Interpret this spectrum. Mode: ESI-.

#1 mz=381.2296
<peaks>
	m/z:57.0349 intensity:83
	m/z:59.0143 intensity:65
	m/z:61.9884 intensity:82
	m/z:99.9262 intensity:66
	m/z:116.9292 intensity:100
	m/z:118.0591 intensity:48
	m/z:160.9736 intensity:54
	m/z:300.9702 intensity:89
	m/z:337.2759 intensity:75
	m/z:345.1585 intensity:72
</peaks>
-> Tentative composition C21H33O6-. This ion alone may not settle the call. The spectrum may be mixed. tR 2.4 min. Energy setting: 28.

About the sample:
Organism or sample type: Mus musculus
Instrument: Thermo Q Exactive HF hybrid Orbitrap
Medium: standard chow diet
Material: liver
Data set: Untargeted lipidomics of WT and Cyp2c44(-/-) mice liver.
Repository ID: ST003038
